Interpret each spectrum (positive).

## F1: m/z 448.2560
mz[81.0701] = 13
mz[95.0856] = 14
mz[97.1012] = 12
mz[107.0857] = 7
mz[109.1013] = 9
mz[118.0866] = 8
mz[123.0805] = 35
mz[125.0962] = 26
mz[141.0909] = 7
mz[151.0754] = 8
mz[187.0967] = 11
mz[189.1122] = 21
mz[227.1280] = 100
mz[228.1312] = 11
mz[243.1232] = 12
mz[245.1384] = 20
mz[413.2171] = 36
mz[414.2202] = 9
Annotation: Likely formula C21H34O9 ([M+NH4]+, ion C21H38NO9+). (p = 0.89). RT 3.8 min.
Peaks:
413.2171 C21H33O8+ (H2O + NH3 lost)
245.1384 C12H21O5+
243.1232 C12H19O5+
227.1280 C12H19O4+
189.1122 C9H17O4+
187.0967 C9H15O4+
151.0754 C9H11O2+
141.0909 C8H13O2+
125.0962 C8H13O+
123.0805 C8H11O+
109.1013 C8H13+
107.0857 C8H11+
97.1012 C7H13+
95.0856 C7H11+
81.0701 C6H9+

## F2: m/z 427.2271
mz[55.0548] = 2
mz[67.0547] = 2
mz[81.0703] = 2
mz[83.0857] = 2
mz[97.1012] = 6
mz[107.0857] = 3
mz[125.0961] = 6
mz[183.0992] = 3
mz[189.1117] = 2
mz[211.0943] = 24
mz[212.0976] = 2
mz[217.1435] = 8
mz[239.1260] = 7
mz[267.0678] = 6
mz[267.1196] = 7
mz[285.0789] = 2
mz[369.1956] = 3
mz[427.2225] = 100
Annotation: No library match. Formula: undetermined. Low-mass fragments fit 107.0857 C8H11+, 97.1012 C7H13+, 83.0857 C6H11+, 81.0703 C6H9+, 67.0547 C5H7+, 55.0548 C4H7+. RT 3.8 min.

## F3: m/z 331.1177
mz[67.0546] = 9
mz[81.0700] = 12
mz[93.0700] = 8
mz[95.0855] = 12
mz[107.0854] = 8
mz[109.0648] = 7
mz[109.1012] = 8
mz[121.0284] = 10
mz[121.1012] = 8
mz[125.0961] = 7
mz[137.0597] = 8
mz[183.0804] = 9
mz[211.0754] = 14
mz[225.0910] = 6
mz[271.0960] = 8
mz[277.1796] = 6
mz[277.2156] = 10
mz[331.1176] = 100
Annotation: Tentative composition C18H19O6+. (p = 0.58). RT 3.9 min.
Peaks:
331.1176 precursor
271.0960 C16H15O4+ (C2H4O2 lost)
225.0910 C15H13O2+
211.0754 C14H11O2+
183.0804 C13H11O+
137.0597 C8H9O2+
125.0961 C8H13O+
121.1012 C9H13+
121.0284 C7H5O2+
109.1012 C8H13+
109.0648 C7H9O+
107.0854 C8H11+
95.0855 C7H11+
93.0700 C7H9+
81.0700 C6H9+
67.0546 C5H7+

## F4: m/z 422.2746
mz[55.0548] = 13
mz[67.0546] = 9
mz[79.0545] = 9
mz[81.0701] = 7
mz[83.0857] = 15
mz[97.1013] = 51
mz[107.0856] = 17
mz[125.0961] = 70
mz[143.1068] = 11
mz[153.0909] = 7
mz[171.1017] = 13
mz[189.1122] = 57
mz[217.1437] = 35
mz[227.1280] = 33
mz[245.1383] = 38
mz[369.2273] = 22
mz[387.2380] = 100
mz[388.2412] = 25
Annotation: Tentative composition C20H40NO8+. RT 3.8 min.
Peaks:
387.2380 C20H35O7+ (H2O + NH3 lost)
369.2273 C20H33O6+ (2 H2O + NH3 lost)
245.1383 C12H21O5+
227.1280 C12H19O4+
217.1437 C11H21O4+
189.1122 C9H17O4+
171.1017 C9H15O3+
153.0909 C9H13O2+
143.1068 C8H15O2+
125.0961 C8H13O+
107.0856 C8H11+
97.1013 C7H13+
83.0857 C6H11+
81.0701 C6H9+
79.0545 C6H7+
67.0546 C5H7+
55.0548 C4H7+

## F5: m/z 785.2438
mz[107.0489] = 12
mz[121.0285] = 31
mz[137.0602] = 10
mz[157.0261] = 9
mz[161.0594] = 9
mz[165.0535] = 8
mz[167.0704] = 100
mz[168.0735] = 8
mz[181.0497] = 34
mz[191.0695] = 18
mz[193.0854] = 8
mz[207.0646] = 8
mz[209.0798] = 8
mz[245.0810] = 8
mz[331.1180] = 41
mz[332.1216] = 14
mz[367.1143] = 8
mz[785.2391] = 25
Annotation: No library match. Formula: undetermined. RT 3.9 min.

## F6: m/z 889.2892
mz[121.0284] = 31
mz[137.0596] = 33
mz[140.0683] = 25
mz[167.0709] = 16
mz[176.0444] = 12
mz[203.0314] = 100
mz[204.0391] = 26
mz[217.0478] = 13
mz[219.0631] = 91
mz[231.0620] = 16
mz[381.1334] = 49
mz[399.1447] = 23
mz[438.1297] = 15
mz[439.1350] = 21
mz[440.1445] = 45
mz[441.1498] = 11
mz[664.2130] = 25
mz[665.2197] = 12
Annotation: Likely formula C44H50O18 ([M+Na]+, ion C44H50NaO18+). This ion alone may not settle the call. (p = 0.78). RT 3.9 min.
Peaks:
231.0620 C11H12NaO4+
219.0631 C10H12NaO4+
217.0478 C10H10NaO4+
204.0391 C9H9NaO4+•
203.0314 C9H8NaO4+
176.0444 C8H9NaO3+•
167.0709 C9H11O3+
137.0596 C8H9O2+
121.0284 C7H5O2+

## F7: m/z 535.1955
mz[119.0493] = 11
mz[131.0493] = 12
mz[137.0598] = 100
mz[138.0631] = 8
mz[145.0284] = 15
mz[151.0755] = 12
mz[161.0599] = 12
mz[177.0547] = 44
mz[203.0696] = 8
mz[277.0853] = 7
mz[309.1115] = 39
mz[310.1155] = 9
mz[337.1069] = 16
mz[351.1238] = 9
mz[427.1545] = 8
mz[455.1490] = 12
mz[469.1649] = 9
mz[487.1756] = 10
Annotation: Likely formula C30H30O9 ([M+H]+, ion C30H31O9+). (p = 0.80). RT 3.8 min.
Candidates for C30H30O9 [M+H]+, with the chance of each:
17% COC(=O)C=Cc1ccc(OC(CO)C(Oc2ccc(C=CC(=O)OC)cc2)c2ccc(O)c(OC)c2)cc1
83% not listed
Peaks:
487.1756 C29H27O7+ (CH4O2 lost)
469.1649 C29H25O6+ (CH6O3 lost)
455.1490 C28H23O6+ (C2H8O3 lost)
427.1545 C27H23O5+
351.1238 C21H19O5+
337.1069 C20H17O5+
309.1115 C19H17O4+
277.0853 C18H13O3+
203.0696 C12H11O3+
177.0547 C10H9O3+
161.0599 C10H9O2+
151.0755 C9H11O2+
145.0284 C9H5O2+
137.0598 C8H9O2+
131.0493 C9H7O+
119.0493 C8H7O+

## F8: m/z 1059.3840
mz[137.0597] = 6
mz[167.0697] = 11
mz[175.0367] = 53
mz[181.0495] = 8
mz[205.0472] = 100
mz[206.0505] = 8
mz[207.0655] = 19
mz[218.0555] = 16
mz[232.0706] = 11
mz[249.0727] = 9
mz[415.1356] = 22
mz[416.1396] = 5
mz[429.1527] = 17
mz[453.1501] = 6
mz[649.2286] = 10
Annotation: Tentative composition C53H64NaO21+. (p = 0.58). RT 3.7 min.
Peaks:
249.0727 C11H14NaO5+
232.0706 C11H13NaO4+•
218.0555 C10H11NaO4+•
207.0655 C11H11O4+
205.0472 C9H10NaO4+
181.0495 C9H9O4+
175.0367 C8H8NaO3+
167.0697 C9H11O3+
137.0597 C8H9O2+

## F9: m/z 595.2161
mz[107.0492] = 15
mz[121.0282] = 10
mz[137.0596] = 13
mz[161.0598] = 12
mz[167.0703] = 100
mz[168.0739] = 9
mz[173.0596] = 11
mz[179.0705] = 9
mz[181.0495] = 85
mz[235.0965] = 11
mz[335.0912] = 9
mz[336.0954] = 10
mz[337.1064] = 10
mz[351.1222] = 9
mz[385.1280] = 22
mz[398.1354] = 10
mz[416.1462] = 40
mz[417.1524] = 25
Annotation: Tentative composition C32H35O11+. This ion alone may not settle the call. (p = 0.56). RT 3.7 min.
Peaks:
417.1524 C22H25O8+
416.1462 C22H24O8+•
385.1280 C21H21O7+
351.1222 C21H19O5+
337.1064 C20H17O5+
335.0912 C20H15O5+
235.0965 C13H15O4+
181.0495 C9H9O4+
179.0705 C10H11O3+
173.0596 C11H9O2+
167.0703 C9H11O3+
161.0598 C10H9O2+
137.0596 C8H9O2+
121.0282 C7H5O2+
107.0492 C7H7O+

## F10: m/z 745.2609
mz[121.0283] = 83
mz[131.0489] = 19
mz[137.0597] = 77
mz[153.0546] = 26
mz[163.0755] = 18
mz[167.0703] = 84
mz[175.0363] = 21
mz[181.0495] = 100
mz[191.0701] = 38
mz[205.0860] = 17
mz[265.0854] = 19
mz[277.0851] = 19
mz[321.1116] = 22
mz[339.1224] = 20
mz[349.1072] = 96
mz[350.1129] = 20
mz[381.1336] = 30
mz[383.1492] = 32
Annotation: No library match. Ranked ion formulas (unconfirmed): C44H41O11+ (96% of fragment height). RT 3.7 min.

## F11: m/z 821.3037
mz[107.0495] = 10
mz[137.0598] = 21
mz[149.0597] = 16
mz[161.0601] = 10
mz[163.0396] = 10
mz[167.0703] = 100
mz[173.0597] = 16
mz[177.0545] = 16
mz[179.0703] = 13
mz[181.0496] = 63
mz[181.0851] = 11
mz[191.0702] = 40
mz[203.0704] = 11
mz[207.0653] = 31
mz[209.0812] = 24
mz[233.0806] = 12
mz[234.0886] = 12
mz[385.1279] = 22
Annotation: Tentative composition C43H49O16+. (p = 0.78). RT 3.7 min.
Peaks:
385.1279 C21H21O7+
234.0886 C13H14O4+•
233.0806 C13H13O4+
209.0812 C11H13O4+
207.0653 C11H11O4+
203.0704 C12H11O3+
191.0702 C11H11O3+
181.0851 C10H13O3+
181.0496 C9H9O4+
179.0703 C10H11O3+
177.0545 C10H9O3+
173.0597 C11H9O2+
167.0703 C9H11O3+
163.0396 C9H7O3+
161.0601 C10H9O2+
149.0597 C9H9O2+
137.0598 C8H9O2+
107.0495 C7H7O+

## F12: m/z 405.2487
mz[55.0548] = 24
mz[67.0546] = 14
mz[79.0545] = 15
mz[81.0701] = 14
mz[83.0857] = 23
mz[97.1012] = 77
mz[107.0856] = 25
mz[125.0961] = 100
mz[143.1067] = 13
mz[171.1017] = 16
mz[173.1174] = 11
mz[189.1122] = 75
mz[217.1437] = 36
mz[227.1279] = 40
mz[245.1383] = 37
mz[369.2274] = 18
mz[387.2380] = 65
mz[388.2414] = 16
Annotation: Tentative composition C20H37O8+. RT 3.8 min.
Peaks:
387.2380 C20H35O7+ (H2O lost)
369.2274 C20H33O6+ (2 H2O lost)
245.1383 C12H21O5+
227.1279 C12H19O4+
217.1437 C11H21O4+
189.1122 C9H17O4+
173.1174 C9H17O3+
171.1017 C9H15O3+
143.1067 C8H15O2+
125.0961 C8H13O+
107.0856 C8H11+
97.1012 C7H13+
83.0857 C6H11+
81.0701 C6H9+
79.0545 C6H7+
67.0546 C5H7+
55.0548 C4H7+

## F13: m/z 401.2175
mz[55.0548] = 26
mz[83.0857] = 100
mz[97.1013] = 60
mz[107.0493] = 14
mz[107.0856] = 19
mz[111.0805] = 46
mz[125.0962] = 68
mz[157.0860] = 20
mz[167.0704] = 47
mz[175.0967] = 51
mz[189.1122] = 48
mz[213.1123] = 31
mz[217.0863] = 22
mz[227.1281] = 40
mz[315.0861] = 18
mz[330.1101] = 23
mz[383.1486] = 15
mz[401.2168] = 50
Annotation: Tentative composition C20H33O8+. (p = 0.70). RT 3.8 min.
Peaks:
401.2168 precursor
227.1281 C12H19O4+
217.0863 C13H13O3+
213.1123 C11H17O4+
189.1122 C9H17O4+
175.0967 C8H15O4+
167.0704 C9H11O3+
157.0860 C8H13O3+
125.0962 C8H13O+
111.0805 C7H11O+
107.0856 C8H11+
107.0493 C7H7O+
97.1013 C7H13+
83.0857 C6H11+
55.0548 C4H7+

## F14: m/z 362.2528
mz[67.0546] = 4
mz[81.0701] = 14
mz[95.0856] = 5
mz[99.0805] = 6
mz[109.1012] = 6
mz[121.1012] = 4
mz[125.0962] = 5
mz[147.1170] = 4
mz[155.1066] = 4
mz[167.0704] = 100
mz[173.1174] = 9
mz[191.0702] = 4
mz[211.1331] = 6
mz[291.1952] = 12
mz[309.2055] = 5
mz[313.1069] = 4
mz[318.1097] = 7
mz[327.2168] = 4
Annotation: Tentative composition C18H36NO6+. The call may need more than this one scan. (p = 0.54). RT 3.8 min.
Candidates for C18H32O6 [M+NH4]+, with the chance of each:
6% delta14-10-PhytoF, CCC(O)C=CC1OC(C(O)CCCCCCCC(=O)O)CC1O
3% delta14-9-PhytoF, CCC(O)C=CC(O)C1CC(O)C(CCCCCCCC(=O)O)O1
3% FA 18:2+4O, CCC(O)C1CC(O)C(C=CC(O)CCCCCCCC(=O)O)O1
88% not listed
Peaks:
327.2168 C18H31O5+ (H2O + NH3 lost)
309.2055 C18H29O4+ (2 H2O + NH3 lost)
291.1952 C18H27O3+ (H9NO3 lost)
191.0702 C11H11O3+
173.1174 C9H17O3+
167.0704 C9H11O3+
155.1066 C9H15O2+
147.1170 C11H15+
125.0962 C8H13O+
121.1012 C9H13+
109.1012 C8H13+
99.0805 C6H11O+
95.0856 C7H11+
81.0701 C6H9+
67.0546 C5H7+

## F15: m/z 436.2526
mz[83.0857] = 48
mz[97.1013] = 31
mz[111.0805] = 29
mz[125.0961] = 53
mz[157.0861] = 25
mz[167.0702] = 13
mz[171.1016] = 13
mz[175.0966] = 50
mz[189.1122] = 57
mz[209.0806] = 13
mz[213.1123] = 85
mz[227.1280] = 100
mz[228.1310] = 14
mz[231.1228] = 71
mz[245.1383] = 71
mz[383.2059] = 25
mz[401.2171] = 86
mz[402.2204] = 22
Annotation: Tentative composition C20H38NO9+. RT 3.7 min.
Peaks:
401.2171 C20H33O8+ (H2O + NH3 lost)
383.2059 C20H31O7+ (2 H2O + NH3 lost)
245.1383 C12H21O5+
231.1228 C11H19O5+
227.1280 C12H19O4+
213.1123 C11H17O4+
209.0806 C11H13O4+
189.1122 C9H17O4+
175.0966 C8H15O4+
171.1016 C9H15O3+
167.0702 C9H11O3+
157.0861 C8H13O3+
125.0961 C8H13O+
111.0805 C7H11O+
97.1013 C7H13+
83.0857 C6H11+

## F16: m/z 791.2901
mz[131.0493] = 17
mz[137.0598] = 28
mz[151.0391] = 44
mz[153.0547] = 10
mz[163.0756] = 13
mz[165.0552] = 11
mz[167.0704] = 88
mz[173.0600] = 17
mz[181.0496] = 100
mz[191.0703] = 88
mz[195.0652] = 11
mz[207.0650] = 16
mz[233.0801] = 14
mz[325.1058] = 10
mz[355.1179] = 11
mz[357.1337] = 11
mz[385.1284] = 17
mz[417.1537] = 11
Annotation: Tentative composition C42H47O15+. (p = 0.83). RT 3.8 min.
Peaks:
417.1537 C22H25O8+
385.1284 C21H21O7+
357.1337 C20H21O6+
355.1179 C20H19O6+
325.1058 C19H17O5+
233.0801 C13H13O4+
207.0650 C11H11O4+
195.0652 C10H11O4+
191.0703 C11H11O3+
181.0496 C9H9O4+
173.0600 C11H9O2+
167.0704 C9H11O3+
165.0552 C9H9O3+
163.0756 C10H11O2+
153.0547 C8H9O3+
151.0391 C8H7O3+
137.0598 C8H9O2+
131.0493 C9H7O+

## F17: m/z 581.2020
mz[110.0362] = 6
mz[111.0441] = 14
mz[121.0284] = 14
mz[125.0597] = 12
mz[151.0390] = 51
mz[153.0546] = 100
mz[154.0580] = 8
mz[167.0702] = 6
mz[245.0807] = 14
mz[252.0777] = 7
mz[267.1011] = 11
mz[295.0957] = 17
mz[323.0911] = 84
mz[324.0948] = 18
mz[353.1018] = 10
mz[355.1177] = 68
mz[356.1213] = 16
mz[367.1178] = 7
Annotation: Tentative composition C31H33O11+. (p = 0.79). RT 3.7 min.
Peaks:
367.1178 C21H19O6+
355.1177 C20H19O6+
353.1018 C20H17O6+
323.0911 C19H15O5+
295.0957 C18H15O4+
267.1011 C17H15O3+
245.0807 C14H13O4+
167.0702 C9H11O3+
153.0546 C8H9O3+
151.0390 C8H7O3+
125.0597 C7H9O2+
121.0284 C7H5O2+
111.0441 C6H7O2+

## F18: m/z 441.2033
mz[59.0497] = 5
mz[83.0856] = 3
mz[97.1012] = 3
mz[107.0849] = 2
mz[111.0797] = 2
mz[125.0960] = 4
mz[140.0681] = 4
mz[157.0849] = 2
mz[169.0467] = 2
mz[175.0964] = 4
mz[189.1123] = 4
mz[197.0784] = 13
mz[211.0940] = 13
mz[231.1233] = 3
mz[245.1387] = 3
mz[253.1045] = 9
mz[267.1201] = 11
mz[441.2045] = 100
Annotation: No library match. Formula: undetermined. Low-mass fragments fit 97.1012 C7H13+, 83.0856 C6H11+, 59.0497 C3H7O+. RT 3.7 min.

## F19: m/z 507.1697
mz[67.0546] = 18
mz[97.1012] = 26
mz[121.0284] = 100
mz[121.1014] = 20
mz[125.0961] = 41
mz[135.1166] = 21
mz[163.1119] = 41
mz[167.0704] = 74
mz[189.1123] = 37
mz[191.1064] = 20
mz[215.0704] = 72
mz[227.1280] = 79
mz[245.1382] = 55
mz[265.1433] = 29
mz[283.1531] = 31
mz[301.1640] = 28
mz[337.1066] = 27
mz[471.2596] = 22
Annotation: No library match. Ranked ion formulas (unconfirmed): C21H31O14+ (92% of fragment height). Under C21H31O14+: fragment formulas: 301.1640 C15H25O6+, 283.1531 C15H23O5+, 265.1433 C15H21O4+, 245.1382 C12H21O5+, 227.1280 C12H19O4+, 215.0704 C13H11O3+, 191.1064 C12H15O2+, 189.1123 C9H17O4+, 167.0704 C9H11O3+, 163.1119 C11H15O+, 135.1166 C10H15+, 125.0961 C8H13O+, 121.1014 C9H13+, 121.0284 C7H5O2+, 97.1012 C7H13+, 67.0546 C5H7+. RT 3.8 min.

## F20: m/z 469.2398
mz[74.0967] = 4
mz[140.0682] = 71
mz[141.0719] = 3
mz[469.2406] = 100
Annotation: Tentative composition C22H38NaO9+. This ion alone may not settle the call. RT 3.9 min.

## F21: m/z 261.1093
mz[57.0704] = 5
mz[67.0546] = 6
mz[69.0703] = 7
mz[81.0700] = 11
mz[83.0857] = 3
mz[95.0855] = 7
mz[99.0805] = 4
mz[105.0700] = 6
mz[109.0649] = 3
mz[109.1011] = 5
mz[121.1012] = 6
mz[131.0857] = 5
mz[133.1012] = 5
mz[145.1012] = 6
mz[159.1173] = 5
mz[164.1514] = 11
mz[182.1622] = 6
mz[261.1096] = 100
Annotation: Tentative composition C13H18NaO4+. This ion alone may not settle the call. (p = 0.78). RT 3.9 min.
Peaks:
261.1096 precursor
159.1173 C12H15+
145.1012 C11H13+
133.1012 C10H13+
131.0857 C10H11+
121.1012 C9H13+
109.1011 C8H13+
109.0649 C7H9O+
105.0700 C8H9+
99.0805 C6H11O+
95.0855 C7H11+
83.0857 C6H11+
81.0700 C6H9+
69.0703 C5H9+
67.0546 C5H7+
57.0704 C4H9+

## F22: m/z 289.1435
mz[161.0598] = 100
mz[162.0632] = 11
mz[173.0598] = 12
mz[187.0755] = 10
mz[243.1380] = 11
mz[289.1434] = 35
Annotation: [M+H]+ of C17H20O4; best candidate, uncertain: CC1(C(=O)O)CCCC2(C)c3ccc(O)cc3C(=O)CC12. Class: Prenol lipids. (p = 0.65). RT 3.8 min.
Candidates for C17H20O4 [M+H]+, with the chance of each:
65% CC1(C(=O)O)CCCC2(C)c3ccc(O)cc3C(=O)CC12
3% CC1(C(=O)O)CCCC2(C)c3cc(O)ccc3C(=O)CC12 (in silico)
32% not listed
Peaks:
289.1434 precursor
243.1380 C16H19O2+ (CH2O2 lost)
187.0755 C12H11O2+
173.0598 C11H9O2+
161.0598 C10H9O2+

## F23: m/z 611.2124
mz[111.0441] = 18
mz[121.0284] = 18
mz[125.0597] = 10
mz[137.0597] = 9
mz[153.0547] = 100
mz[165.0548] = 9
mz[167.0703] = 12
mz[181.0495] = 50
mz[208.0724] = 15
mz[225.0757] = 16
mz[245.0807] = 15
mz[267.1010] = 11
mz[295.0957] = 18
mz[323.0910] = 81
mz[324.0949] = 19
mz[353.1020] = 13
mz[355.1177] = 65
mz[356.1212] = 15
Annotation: Likely formula C32H34O12 ([M+H]+, ion C32H35O12+). (p = 0.83). RT 3.7 min.
Candidates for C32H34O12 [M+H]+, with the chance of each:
12% COc1cc(C(=O)C(CO)Oc2c(OC)cc(C3Oc4c(OC)cc(C=CC=O)cc4C3CO)cc2OC)cc(OC)c1O (in silico)
88% not listed
Peaks:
355.1177 C20H19O6+
353.1020 C20H17O6+
323.0910 C19H15O5+
295.0957 C18H15O4+
267.1010 C17H15O3+
245.0807 C14H13O4+
225.0757 C11H13O5+
208.0724 C11H12O4+•
181.0495 C9H9O4+
167.0703 C9H11O3+
165.0548 C9H9O3+
153.0547 C8H9O3+
137.0597 C8H9O2+
125.0597 C7H9O2+
121.0284 C7H5O2+
111.0441 C6H7O2+

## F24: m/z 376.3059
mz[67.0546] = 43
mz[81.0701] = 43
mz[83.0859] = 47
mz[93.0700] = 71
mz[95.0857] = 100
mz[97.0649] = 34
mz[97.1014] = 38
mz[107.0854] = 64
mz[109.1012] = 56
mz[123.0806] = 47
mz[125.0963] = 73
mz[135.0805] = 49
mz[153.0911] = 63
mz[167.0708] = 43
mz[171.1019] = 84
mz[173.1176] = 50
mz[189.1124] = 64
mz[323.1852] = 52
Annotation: Tentative composition C20H42NO5+. A better scan would help confirm this. (p = 0.75). RT 3.8 min.
Peaks:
189.1124 C9H17O4+
173.1176 C9H17O3+
171.1019 C9H15O3+
167.0708 C9H11O3+
153.0911 C9H13O2+
135.0805 C9H11O+
125.0963 C8H13O+
123.0806 C8H11O+
109.1012 C8H13+
107.0854 C8H11+
97.1014 C7H13+
97.0649 C6H9O+
95.0857 C7H11+
93.0700 C7H9+
83.0859 C6H11+
81.0701 C6H9+
67.0546 C5H7+

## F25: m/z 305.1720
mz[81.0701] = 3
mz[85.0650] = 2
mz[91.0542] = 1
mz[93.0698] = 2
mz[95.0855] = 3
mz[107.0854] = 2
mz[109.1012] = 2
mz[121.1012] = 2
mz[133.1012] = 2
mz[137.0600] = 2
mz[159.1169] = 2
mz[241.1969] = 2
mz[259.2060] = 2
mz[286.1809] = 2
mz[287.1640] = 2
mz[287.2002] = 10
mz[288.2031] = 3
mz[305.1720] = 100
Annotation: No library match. Formula: undetermined. Low-mass fragments fit 133.1012 C10H13+, 121.1012 C9H13+, 109.1012 C8H13+, 107.0854 C8H11+, 95.0855 C7H11+, 93.0698 C7H9+, 91.0542 C7H7+, 81.0701 C6H9+. RT 3.9 min.

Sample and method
Organism: Mus musculus
Mass spectrometer: Q Exactive
Study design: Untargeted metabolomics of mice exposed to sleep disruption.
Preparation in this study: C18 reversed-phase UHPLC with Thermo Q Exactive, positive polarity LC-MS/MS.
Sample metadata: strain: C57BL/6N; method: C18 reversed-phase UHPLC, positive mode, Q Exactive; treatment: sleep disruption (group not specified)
Dataset: ONR MouseStudy
Repository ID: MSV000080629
